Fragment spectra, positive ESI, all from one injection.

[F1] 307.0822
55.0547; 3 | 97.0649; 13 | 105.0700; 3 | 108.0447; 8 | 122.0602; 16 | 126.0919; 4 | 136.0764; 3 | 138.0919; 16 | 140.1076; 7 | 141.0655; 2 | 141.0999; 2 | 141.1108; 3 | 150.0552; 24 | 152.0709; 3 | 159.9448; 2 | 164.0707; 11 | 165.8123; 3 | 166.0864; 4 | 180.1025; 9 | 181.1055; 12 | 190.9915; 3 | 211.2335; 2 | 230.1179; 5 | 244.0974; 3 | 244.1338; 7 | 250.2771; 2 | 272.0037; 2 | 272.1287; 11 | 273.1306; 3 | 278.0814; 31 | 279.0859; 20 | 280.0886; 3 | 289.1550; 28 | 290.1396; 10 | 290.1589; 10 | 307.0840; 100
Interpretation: By mass alone: 152.0709 C8H10NO2+, 141.0655 C6H9N2O2+, 136.0764 C8H10NO+, 126.0919 C7H12NO+, 122.0602 C7H8NO+, 108.0447 C6H6NO+, 105.0700 C8H9+, 97.0649 C6H9O+, 55.0547 C4H7+. Eluted at 192 s.

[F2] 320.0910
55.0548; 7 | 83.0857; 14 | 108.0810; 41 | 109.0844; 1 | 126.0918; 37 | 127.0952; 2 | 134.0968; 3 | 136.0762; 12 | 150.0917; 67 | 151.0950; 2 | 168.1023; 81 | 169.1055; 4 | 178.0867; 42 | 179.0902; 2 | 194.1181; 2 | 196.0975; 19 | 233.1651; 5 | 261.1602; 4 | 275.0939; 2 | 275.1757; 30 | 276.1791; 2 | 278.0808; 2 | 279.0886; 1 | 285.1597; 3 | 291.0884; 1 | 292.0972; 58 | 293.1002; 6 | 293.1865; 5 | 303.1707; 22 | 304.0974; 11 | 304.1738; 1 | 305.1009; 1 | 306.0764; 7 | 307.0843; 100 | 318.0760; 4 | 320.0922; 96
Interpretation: Tentative composition C19H14NO4+. Eluted at 199 s.

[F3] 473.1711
108.0810; 2 | 139.0396; 2 | 150.0916; 2 | 168.1022; 12 [C9H14NO2+] | 180.1024; 24 [C10H14NO2+] | 181.1057; 3 | 275.1755; 1 | 292.0974; 4 | 293.1864; 4 | 303.1705; 2 | 320.0929; 3 | 321.0999; 11 [C19H15NO4+•] | 322.1031; 3 | 336.1234; 100 [C20H18NO4+] | 337.1269; 24 | 337.1473; 1 | 338.1288; 3 | 347.1603; 2
Interpretation: Tentative composition C27H25N2O6+. Estimated probability 0.88. Eluted at 204 s.

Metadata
Source: Homo sapiens
Acquired on: Q Exactive
Preparation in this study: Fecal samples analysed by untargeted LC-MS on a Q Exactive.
Material: feces
Clinical group: inflammatory bowel disease
Study: IBD Stool Samples Metabolomics
MassIVE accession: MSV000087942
